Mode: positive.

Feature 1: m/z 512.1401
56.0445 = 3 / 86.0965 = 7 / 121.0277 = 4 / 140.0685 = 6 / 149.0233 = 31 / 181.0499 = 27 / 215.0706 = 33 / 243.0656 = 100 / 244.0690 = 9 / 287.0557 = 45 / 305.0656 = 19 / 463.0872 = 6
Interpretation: Ion formula probably C22H26NO13+. (p = 0.85). Retention time: 3.2 min.
Annotated peaks: 121.0277 = C7H5O2+; 149.0233 = C8H5O3+; 181.0499 = C9H9O4+; 215.0706 = C13H11O3+; 243.0656 = C14H11O4+; 287.0557 = C15H11O6+; 305.0656 = C15H13O7+; 463.0872 = C21H19O12+ (CH7NO lost)

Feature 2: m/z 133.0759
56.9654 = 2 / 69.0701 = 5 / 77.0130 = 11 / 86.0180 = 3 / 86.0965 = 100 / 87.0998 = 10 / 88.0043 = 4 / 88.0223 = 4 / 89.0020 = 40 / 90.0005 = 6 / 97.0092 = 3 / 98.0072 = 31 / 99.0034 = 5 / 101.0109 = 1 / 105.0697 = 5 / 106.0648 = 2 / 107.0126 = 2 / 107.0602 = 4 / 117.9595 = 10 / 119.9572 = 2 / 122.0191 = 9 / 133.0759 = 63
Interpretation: Ion formula probably C8H9N2+. The call may need more than this one scan. Much of the strong signal is not assigned to this ion. Retention time: 5.1 min.

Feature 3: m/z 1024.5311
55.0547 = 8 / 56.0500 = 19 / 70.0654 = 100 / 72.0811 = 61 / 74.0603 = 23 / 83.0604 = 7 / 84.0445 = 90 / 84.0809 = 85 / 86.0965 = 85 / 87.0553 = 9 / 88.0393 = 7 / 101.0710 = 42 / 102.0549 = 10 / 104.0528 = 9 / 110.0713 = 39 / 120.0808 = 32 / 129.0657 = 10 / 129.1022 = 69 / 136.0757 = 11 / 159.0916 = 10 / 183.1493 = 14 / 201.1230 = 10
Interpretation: By mass alone: 159.0916 C10H11N2+, 136.0757 C8H10NO+, 129.1022 C6H13N2O+, 129.0657 C5H9N2O2+, 120.0808 C8H10N+, 110.0713 C5H8N3+, 102.0549 C4H8NO2+, 101.0710 C4H9N2O+, 88.0393 C3H6NO2+, 87.0553 C3H7N2O+, 86.0965 C5H12N+, 84.0809 C5H10N+, 84.0445 C4H6NO+, 83.0604 C4H7N2+, 74.0603 C3H8NO+, 72.0811 C4H10N+, 70.0654 C4H8N+, 56.0500 C3H6N+, 55.0547 C4H7+. Retention time: 5.2 min.
